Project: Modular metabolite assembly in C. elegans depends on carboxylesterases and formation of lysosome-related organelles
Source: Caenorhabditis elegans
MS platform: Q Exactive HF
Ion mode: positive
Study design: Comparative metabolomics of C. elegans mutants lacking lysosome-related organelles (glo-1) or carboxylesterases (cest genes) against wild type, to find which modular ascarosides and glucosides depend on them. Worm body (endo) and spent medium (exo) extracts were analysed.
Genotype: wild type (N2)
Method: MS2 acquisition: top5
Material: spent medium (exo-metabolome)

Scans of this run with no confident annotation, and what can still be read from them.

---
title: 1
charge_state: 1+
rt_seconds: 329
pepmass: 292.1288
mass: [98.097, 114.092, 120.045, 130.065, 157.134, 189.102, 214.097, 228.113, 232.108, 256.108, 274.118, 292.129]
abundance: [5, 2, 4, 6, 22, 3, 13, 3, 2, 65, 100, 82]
Ion formula probably C14H18N3O4+. Another ion of the same compound would help confirm this.

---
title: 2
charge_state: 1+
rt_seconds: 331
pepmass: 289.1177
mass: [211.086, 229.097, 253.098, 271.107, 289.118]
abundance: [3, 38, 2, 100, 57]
Likely formula C15H16N2O4 ([M+H]+, ion C15H17N2O4+).

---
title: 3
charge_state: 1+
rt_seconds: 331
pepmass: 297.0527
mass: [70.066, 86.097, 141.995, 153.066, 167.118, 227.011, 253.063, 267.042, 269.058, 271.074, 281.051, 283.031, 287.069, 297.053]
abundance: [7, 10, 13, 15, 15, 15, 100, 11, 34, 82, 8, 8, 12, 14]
Likely iron adduct ion: FeC11H17N2O4+. (p = 0.79)

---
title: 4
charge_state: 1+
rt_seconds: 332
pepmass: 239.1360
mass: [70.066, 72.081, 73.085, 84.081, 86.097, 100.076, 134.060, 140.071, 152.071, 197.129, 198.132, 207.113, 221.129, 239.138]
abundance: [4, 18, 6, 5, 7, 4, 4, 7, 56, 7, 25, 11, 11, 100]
Low-mass fragments fit 100.076 C5H10NO+, 86.097 C5H12N+, 84.081 C5H10N+, 72.081 C4H10N+, 70.066 C4H8N+. No formula scored well. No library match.

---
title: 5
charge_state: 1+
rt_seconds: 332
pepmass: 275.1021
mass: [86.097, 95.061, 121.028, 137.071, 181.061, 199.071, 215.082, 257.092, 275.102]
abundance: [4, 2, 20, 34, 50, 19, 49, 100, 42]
annotation: [null, null, "C7H5O2+", "C7H9N2O+", "C8H9N2O3+ (loss of C6H6O)", "C8H11N2O4+ (loss of C6H4)", "C12H11N2O2+ (loss of C2H4O2)", null, "C14H15N2O4+ (precursor)"]
Likely formula C14H14N2O4 ([M+H]+, ion C14H15N2O4+). (p = 0.86)

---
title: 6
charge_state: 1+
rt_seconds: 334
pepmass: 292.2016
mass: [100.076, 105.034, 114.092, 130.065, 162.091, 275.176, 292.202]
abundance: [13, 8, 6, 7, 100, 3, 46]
annotation: ["C5H10NO+", "C7H5O+", "C6H12NO+", "C9H8N+", "C10H12NO+", null, "C16H26N3O2+ (precursor)"]
Likely formula C16H25N3O2 ([M+H]+, ion C16H26N3O2+). (p = 0.73).
Chance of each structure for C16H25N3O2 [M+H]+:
- CC(=O)NCCCCNCCCNC(=O)c1ccccc1 (in silico): 0.13
- CC(=O)NCCCNCCCCNC(=O)c1ccccc1 (in silico): 0.05
- something else: 0.82

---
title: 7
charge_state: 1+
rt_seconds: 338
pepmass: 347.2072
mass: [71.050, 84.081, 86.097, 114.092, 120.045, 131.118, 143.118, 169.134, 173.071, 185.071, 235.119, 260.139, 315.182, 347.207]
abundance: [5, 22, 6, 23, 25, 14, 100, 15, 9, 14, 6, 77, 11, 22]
annotation: ["C4H7O+", "C5H10N+", "C5H12N+", "C6H12NO+", "C7H6NO+", "C6H15N2O+", "C7H15N2O+", "C9H17N2O+", "C10H9N2O+", "C11H9N2O+", "C11H15N4O2+", "C14H18N3O2+ (loss of C4H9NO)", "C17H23N4O2+ (loss of CH4O)", "C18H27N4O3+ (precursor)"]
Ion formula probably C18H27N4O3+. (p = 0.63)

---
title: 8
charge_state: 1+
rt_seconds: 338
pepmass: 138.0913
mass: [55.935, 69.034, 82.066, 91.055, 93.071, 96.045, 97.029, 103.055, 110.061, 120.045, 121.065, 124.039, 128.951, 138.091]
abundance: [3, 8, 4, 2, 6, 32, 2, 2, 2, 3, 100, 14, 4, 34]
annotation: [null, "C4H5O+ (loss of C4H7N)", null, null, "C7H9+ (loss of CH3NO)", "C5H6NO+ (loss of C3H6)", null, null, null, null, "C8H9O+ (loss of NH3)", null, null, "C8H12NO+ (precursor)"]
[M+H]+ of C8H11NO; best candidate, uncertain: Tyramine, NCCc1ccc(O)cc1. (p = 0.58).
Chance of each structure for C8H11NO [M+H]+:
- Tyramine, NCCc1ccc(O)cc1: 0.58
- m-Tyramine, NCCc1cccc(O)c1: 0.04
- something else: 0.38

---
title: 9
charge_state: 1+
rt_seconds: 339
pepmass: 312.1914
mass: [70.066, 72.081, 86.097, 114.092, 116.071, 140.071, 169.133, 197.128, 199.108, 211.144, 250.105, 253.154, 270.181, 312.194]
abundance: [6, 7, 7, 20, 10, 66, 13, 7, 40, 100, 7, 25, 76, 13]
annotation: ["C4H8N+", "C4H10N+", "C5H12N+", "C6H12NO+", "C5H10NO2+", "C7H10NO2+", "C9H17N2O+", "C10H17N2O2+", "C9H15N2O3+", "C11H19N2O2+", null, "C13H21N2O3+ (loss of C2H5NO)", "C13H24N3O3+ (loss of C2H2O)", "C15H26N3O4+ (precursor)"]
Likely formula C15H25N3O4 ([M+H]+, ion C15H26N3O4+). (p = 0.82)

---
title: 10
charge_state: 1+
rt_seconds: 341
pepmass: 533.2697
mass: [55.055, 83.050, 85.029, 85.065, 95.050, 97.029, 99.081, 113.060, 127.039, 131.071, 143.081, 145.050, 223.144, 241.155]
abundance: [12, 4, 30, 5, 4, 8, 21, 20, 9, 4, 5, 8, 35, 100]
Low-mass fragments fit 145.050 C6H9O4+, 143.081 C6H11N2O2+, 127.039 C6H7O3+, 113.060 C6H9O2+, 99.081 C6H11O+, 97.029 C5H5O2+, 85.065 C5H9O+, 85.029 C4H5O2+. No formula scored well. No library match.

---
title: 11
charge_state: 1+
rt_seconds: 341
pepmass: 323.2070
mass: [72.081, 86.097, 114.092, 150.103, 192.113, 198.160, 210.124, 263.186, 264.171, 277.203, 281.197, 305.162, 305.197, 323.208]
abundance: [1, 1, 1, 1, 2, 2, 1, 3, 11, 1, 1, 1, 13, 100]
annotation: [null, "C5H12N+", "C6H12NO+", "C8H12N3+", "C10H14N3O+", "C10H20N3O+", "C10H16N3O2+", null, "C14H22N3O2+ (loss of C2H5NO)", "C15H25N4O+ (loss of CH2O2)", "C14H25N4O2+ (loss of C2H2O)", null, "C16H25N4O2+ (loss of H2O)", "C16H27N4O3+ (precursor)"]
Likely formula C16H26N4O3 ([M+H]+, ion C16H27N4O3+). (p = 0.87)

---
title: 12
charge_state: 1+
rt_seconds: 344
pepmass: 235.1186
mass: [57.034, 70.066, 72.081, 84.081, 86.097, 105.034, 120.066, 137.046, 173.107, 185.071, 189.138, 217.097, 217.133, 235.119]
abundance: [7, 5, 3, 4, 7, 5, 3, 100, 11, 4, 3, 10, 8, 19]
annotation: ["C3H5O+", "C4H8N+", null, "C5H10N+", "C5H12N+", "C7H5O+", null, "C5H5N4O+ (loss of C6H10O)", null, null, null, null, null, "C11H15N4O2+ (precursor)"]
Ion formula probably C11H15N4O2+. (p = 0.68).
Chance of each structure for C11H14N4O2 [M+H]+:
- Cyclo(his-pro), O=C1C(Cc2cnc[nH]2)N=C(O)C2CCCN12: 0.07
- 3-(6-oxo-1H-purin-9-yl)hexanal, CCCC(CC=O)n1cnc2c(=O)[nH]cnc21: 0.03
- something else: 0.90

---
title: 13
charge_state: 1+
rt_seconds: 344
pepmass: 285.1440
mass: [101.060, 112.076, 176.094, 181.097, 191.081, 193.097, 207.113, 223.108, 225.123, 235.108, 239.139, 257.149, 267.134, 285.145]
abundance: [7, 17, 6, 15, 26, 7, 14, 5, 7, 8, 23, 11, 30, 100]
annotation: ["C5H9O2+", "C6H10NO+", "C10H12N2O+•", "C9H13N2O2+", "C10H11N2O2+ (loss of C3H10O3)", "C10H13N2O2+ (loss of C3H8O3)", "C11H15N2O2+ (loss of C2H6O3)", "C11H15N2O3+ (loss of C2H6O2)", "C11H17N2O3+ (loss of C2H4O2)", "C12H15N2O3+ (loss of CH6O2)", "C12H19N2O3+ (loss of CH2O2)", "C12H21N2O4+ (loss of CO)", null, "C13H21N2O5+ (precursor)"]
Likely formula C13H20N2O5 ([M+H]+, ion C13H21N2O5+). (p = 0.88)

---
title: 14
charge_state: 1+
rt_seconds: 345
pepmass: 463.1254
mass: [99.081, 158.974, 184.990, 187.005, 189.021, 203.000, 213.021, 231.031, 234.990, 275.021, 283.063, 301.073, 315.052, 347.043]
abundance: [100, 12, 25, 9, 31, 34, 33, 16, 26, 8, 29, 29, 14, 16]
Losses from the precursor: C6H10O5 to 301.073, C6H12O6 to 283.063. Low-mass fragments fit 99.081 C6H11O+. No formula scored well. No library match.

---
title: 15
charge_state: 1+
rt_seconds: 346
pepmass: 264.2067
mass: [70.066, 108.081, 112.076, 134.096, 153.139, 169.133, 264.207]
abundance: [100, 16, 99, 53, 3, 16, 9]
annotation: ["C4H8N+", "C7H10N+", "C6H10NO+", "C9H12N+", null, "C9H17N2O+ (loss of C6H9N)", "C15H26N3O+ (precursor)"]
Likely formula C15H25N3O ([M+H]+, ion C15H26N3O+). (p = 0.73)

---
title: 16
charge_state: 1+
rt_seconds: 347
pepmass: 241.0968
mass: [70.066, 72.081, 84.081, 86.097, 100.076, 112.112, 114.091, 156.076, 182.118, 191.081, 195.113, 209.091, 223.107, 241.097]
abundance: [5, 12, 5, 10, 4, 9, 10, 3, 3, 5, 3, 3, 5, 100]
Ion formula probably C14H13N2O2+.

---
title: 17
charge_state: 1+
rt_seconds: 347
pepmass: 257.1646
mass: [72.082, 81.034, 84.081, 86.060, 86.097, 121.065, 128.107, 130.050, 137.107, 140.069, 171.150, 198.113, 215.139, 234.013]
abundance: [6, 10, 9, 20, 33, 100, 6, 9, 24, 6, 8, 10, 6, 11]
annotation: ["C4H10N+", "C5H5O+", "C5H10N+", "C4H8NO+", "C5H12N+", "C8H9O+", "C7H14NO+", null, "C8H13N2+", null, null, null, null, null]
Likely formula C16H20N2O ([M+H]+, ion C16H21N2O+). (p = 0.83)

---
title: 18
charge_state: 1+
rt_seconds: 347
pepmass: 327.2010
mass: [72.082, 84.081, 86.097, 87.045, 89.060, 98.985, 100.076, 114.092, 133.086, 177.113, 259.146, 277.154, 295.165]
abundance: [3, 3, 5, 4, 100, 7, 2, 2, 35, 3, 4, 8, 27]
annotation: [null, null, null, null, "C4H9O2+", null, null, null, "C6H13O3+", null, null, null, null]
Ion formula probably C14H31O8+. Another ion of the same compound would help confirm this. (p = 0.64)

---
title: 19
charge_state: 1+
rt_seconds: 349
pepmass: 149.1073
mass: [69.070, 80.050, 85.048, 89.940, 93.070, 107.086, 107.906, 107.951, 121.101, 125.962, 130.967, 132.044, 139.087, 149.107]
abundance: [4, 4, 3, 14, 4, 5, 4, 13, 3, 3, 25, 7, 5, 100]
Composition C9H13N2+; not identified further. Another ion of the same compound would help confirm this.

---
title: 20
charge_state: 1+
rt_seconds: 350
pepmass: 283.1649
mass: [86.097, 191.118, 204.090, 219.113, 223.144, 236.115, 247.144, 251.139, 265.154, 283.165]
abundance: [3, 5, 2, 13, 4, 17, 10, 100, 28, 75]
annotation: [null, "C11H15N2O+ (loss of C3H8O3)", null, "C12H15N2O2+ (loss of C2H8O2)", null, "C12H16N2O3+•", "C14H19N2O2+ (loss of 2 H2O)", "C13H19N2O3+ (loss of CH4O)", "C14H21N2O3+ (loss of H2O)", "C14H23N2O4+ (precursor)"]
Ion formula probably C14H23N2O4+. (p = 0.58).
Chance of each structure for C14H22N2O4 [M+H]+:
- 2,5-bis(3-methoxypropylamino)cyclohexa-2,5-diene-1,4-dione, COCCCNC1=CC(=O)C(NCCCOC)=CC1=O: 0.06
- Cladosin A (major tautomer), COC(CC(=N)C1=C(O)C(=C(C)C)NC1=O)CC(C)O: 0.04
- something else: 0.90

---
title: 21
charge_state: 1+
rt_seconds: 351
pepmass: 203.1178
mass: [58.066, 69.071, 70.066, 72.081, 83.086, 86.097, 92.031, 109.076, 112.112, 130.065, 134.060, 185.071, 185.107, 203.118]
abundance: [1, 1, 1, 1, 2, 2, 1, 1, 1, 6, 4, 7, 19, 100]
annotation: ["C3H8N+", "C5H9+", "C4H8N+", "C4H10N+", "C6H11+", null, null, "C6H9N2+ (loss of C6H6O)", null, "C9H8N+ (loss of C3H7NO)", "C8H8NO+ (loss of C4H7N)", null, "C12H13N2+ (loss of H2O)", "C12H15N2O+ (precursor)"]
Ion formula probably C12H15N2O+. (p = 0.90)

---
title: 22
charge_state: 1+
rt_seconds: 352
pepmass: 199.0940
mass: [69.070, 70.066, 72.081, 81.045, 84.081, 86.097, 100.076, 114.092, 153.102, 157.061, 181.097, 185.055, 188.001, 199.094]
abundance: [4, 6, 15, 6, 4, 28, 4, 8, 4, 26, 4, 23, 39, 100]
Low-mass fragments fit 157.061 C6H9N2O3+, 81.045 C4H5N2+, 70.066 C4H8N+, 69.070 C5H9+. Often a marker: 70.066 (proline immonium); isomers are possible. No formula scored well. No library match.

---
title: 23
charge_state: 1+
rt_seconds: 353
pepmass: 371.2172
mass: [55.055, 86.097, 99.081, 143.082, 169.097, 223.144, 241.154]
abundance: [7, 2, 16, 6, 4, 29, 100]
annotation: ["C4H7+", null, "C6H11O+", "C6H11N2O2+", "C8H13N2O2+", "C12H19N2O2+", "C12H21N2O3+"]
Ion formula probably C18H31N2O6+. (p = 0.81)

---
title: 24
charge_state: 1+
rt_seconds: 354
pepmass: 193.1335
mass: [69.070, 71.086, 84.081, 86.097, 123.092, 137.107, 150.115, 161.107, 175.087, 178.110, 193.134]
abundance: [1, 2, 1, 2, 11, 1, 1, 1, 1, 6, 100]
annotation: ["C5H9+", "C5H11+", "C5H10N+", "C5H12N+", "C7H11N2+ (loss of C4H6O)", "C8H13N2+ (loss of C3H4O)", null, "C10H13N2+ (loss of CH4O)", null, "C10H14N2O+•", "C11H17N2O+ (precursor)"]
Likely formula C11H16N2O ([M+H]+, ion C11H17N2O+). (p = 0.87)

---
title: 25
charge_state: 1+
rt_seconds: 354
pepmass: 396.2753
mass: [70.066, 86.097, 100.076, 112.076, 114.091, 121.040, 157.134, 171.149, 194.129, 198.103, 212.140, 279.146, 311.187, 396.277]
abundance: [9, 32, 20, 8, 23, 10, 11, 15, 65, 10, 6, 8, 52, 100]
Low-mass fragments fit 157.134 C8H17N2O+, 114.091 C6H12NO+, 112.076 C6H10NO+, 100.076 C5H10NO+, 86.097 C5H12N+, 70.066 C4H8N+. Often a marker: 86.097 (leucine or isoleucine immonium); isomers are possible. Ranked ion formulas (unconfirmed): C23H34N5O+ (score 0.32, explains 80%). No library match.

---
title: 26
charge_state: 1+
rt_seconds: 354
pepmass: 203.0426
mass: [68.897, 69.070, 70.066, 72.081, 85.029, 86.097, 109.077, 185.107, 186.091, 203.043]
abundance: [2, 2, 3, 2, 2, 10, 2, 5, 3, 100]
Composition C8H8N2NaO3+; not identified further. Another ion of the same compound would help confirm this.

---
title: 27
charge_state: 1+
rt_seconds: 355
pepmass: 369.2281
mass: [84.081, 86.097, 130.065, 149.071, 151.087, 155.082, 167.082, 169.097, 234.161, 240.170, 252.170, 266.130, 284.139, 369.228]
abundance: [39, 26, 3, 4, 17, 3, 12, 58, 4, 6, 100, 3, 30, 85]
Low-mass fragments fit 167.082 C8H11N2O2+, 151.087 C8H11N2O+, 86.097 C5H12N+, 84.081 C5H10N+. Often a marker: 86.097 (leucine or isoleucine immonium), 84.081 (lysine or pipecolate immonium); isomers are possible. No formula scored well. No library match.

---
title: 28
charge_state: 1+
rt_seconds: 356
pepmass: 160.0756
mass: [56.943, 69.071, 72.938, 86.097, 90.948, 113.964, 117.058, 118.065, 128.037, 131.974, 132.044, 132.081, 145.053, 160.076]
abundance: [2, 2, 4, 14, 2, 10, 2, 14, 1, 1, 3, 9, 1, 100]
[M+H]+ of C10H9NO, probably Indole-3-acetaldehyde, O=CCc1c[nH]c2ccccc12.

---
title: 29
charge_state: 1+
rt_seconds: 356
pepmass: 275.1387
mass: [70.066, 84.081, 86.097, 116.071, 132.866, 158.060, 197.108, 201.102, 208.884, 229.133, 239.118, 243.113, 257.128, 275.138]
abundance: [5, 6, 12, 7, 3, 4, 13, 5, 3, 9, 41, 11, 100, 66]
Losses from the precursor: H2O to 257.128, CH4O to 243.113, 2 H2O to 239.118. Low-mass fragments fit 116.071 C5H10NO2+, 86.097 C5H12N+, 84.081 C5H10N+, 70.066 C4H8N+. No formula scored well. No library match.
